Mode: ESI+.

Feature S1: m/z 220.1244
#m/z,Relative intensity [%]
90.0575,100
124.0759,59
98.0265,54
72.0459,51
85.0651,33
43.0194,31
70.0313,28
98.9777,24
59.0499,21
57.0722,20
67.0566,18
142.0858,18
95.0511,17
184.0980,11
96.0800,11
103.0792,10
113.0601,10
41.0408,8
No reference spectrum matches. Formula: undetermined. Low-mass fragments fit 72.0459 C3H6NO+, 43.0194 C2H3O+. Retention 258 s.

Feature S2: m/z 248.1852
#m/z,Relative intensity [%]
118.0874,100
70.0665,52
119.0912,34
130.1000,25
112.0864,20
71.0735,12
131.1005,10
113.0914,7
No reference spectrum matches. Formula: undetermined. Low-mass fragments fit 118.0874 C5H12NO2+, 70.0665 C4H8N+. Possible markers: 70.0665 (proline immonium). Retention 260 s.

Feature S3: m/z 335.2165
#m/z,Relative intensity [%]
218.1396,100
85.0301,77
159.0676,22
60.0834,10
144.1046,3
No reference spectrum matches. Formula candidates: C15H31N2O6+ 0.75. The first would be C15H30N2O6 as [M+H]+. Assuming C15H31N2O6+: peaks explained: 218.1396 C10H20NO4+, 159.0676 C7H11O4+, 85.0301 C4H5O2+. Retention 260 s.

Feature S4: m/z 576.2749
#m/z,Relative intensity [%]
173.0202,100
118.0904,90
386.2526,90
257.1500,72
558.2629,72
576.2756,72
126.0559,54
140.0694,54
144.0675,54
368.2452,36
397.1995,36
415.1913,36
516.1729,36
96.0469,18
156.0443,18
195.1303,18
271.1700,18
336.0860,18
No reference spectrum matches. Formula: undetermined. Retention 260 s.

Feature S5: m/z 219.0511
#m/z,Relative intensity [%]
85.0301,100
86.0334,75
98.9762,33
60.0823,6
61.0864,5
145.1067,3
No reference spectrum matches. Formula: undetermined. Low-mass fragments fit 85.0301 C4H5O2+. Possible markers: 85.0301 (the acylcarnitine marker). Retention 261 s.

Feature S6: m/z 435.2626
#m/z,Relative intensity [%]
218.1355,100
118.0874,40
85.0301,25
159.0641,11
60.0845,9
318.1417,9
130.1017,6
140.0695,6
The ion at 218.1355 would be the monomer if this is a proton-bound dimer. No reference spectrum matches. Formula: undetermined. Low-mass fragments fit 118.0874 C5H12NO2+, 85.0301 C4H5O2+. Retention 261 s.

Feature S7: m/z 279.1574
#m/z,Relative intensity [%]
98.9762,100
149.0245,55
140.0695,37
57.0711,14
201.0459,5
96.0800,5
Tentative composition C16H23O4+. Some main peaks are unassigned, so the spectrum may be mixed. Retention 262 s.

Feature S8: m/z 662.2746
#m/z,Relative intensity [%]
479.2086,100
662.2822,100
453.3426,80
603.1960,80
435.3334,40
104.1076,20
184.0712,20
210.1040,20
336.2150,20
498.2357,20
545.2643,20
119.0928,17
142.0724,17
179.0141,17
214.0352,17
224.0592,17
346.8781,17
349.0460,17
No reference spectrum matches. Formula: undetermined. Low-mass fragments fit 104.1076 C5H14NO+. Possible markers: 104.1076 (choline). Retention 262 s.

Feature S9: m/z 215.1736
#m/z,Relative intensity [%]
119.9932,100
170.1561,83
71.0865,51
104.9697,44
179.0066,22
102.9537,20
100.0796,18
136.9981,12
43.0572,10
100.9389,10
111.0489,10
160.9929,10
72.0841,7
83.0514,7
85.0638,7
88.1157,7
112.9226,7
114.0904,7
Composition C11H23N2O2+; not identified further. This scan alone may not settle the call. Some main peaks are unassigned, so the spectrum may be mixed. Retention 263 s.

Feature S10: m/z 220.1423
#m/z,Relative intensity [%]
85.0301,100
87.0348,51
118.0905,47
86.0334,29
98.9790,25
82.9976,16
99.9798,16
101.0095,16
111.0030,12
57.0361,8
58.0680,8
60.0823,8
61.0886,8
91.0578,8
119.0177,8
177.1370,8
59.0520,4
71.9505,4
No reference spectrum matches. Formula: undetermined. Low-mass fragments fit 60.0823 C3H10N+. Retention 263 s.

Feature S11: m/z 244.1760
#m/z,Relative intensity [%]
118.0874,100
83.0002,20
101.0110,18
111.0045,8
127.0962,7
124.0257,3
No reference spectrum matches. Formula: undetermined. Retention 263 s.

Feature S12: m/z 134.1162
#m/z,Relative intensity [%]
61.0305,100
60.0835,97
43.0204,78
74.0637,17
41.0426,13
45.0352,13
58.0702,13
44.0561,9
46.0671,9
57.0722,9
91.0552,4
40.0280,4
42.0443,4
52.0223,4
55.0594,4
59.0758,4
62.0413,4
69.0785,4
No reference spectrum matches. Formula: undetermined. Retention 264 s.

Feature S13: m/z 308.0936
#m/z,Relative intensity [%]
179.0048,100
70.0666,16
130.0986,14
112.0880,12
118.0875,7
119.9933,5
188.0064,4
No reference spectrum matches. Formula: undetermined. Low-mass fragments fit 118.0875 C5H12NO2+, 70.0666 C4H8N+. Possible markers: 70.0666 (proline immonium). Retention 264 s.

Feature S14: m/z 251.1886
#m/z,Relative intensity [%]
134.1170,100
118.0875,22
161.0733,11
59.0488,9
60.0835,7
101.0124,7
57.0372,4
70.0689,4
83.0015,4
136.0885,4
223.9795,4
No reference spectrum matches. Formula: undetermined. Low-mass fragments fit 59.0488 C3H7O+. Retention 264 s.

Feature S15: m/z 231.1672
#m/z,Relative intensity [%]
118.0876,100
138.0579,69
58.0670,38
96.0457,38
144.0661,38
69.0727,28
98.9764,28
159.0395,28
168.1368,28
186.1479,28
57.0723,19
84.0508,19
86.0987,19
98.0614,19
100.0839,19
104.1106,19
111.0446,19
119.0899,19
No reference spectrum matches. Formula: undetermined. Mass differences fit CH3NO to 186.1479. Low-mass fragments fit 58.0670 C3H8N+. Retention 265 s.

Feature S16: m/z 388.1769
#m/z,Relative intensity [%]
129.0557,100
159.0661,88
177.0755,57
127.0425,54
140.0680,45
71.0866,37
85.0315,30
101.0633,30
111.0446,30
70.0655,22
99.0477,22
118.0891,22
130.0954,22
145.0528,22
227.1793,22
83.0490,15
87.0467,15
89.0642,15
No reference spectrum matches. Formula: undetermined. Low-mass fragments fit 71.0866 C5H11+, 70.0655 C4H8N+. Possible markers: 70.0655 (proline immonium). Retention 265 s.

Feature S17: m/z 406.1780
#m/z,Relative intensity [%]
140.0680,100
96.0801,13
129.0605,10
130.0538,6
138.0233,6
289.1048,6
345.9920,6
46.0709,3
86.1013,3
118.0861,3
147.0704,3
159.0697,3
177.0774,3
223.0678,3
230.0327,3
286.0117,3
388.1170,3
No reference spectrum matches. Formula candidates: C20H28N3O4S+ 0.13. Retention 265 s.

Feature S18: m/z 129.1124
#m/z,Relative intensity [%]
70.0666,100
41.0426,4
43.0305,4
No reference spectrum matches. Formula candidates: C5H13N4+ 0.10. Retention 266 s.

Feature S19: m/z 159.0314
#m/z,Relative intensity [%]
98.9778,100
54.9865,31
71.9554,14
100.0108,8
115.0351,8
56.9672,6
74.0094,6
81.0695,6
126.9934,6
Reads as inorganic or metal-containing ion. Retention 266 s.

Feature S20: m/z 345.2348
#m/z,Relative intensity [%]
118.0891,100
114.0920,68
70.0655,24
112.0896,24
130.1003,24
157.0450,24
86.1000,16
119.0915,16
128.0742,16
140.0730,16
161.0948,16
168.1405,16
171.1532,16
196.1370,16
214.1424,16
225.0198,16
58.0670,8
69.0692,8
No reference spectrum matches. Formula: undetermined. Low-mass fragments fit 140.0730 C7H10NO2+, 70.0655 C4H8N+, 69.0692 C5H9+, 58.0670 C3H8N+. Possible markers: 70.0655 (proline immonium). Retention 266 s.

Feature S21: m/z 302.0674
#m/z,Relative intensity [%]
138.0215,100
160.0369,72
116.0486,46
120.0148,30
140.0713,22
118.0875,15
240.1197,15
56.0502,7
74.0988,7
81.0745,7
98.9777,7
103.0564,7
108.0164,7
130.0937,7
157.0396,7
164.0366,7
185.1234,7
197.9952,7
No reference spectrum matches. Formula: undetermined. Low-mass fragments fit 118.0875 C5H12NO2+, 56.0502 C3H6N+. Retention 266 s.

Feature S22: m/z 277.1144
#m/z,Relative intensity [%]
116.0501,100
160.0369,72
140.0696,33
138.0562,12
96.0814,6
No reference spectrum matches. Formula candidates: C12H18N2NaO4+ 0.11. Retention 267 s.

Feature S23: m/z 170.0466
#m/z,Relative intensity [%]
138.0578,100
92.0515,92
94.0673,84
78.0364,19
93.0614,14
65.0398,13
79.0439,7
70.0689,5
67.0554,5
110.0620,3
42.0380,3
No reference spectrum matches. Formula: undetermined. Low-mass fragments fit 94.0673 C6H8N+, 65.0398 C5H5+. Retention 268 s.

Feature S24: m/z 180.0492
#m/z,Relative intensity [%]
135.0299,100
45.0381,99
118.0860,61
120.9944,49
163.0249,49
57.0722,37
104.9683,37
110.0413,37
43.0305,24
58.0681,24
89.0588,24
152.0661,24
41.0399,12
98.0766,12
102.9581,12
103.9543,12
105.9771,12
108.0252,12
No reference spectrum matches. Formula: undetermined. Mass differences fit NH3 to 163.0249, CH3NO to 135.0299. Low-mass fragments fit 41.0399 C3H5+. Retention 268 s.

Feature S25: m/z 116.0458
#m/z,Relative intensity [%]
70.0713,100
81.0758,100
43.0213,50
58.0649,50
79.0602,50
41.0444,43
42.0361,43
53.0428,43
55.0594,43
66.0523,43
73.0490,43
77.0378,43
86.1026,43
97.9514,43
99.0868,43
Composition C6H7NNa+; not identified further. This ion alone may not settle the call. Some main peaks are unassigned, so the spectrum may be mixed. Retention 268 s.

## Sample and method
Source: Haliotis discus hannai
Mass spectrometer: ABI Sciex 5600 TripleTOF
Study design: Juvenile Pacific abalone were acclimated at 10 °C or 30 °C for 62 days, then exposed to acute 31 °C heat stress. Hepatopancreas metabolomes were compared before and after heat exposure to study metabolic adaptation to heat.
Method: positive ion mode, HILIC
Material: hepatopancreas
Treatment: 31 °C acute heat for 3 hours
Acclimation: 30 °C for 62 days
This injection: heat exposure: group H exposure to 31°C for 3hours
Study: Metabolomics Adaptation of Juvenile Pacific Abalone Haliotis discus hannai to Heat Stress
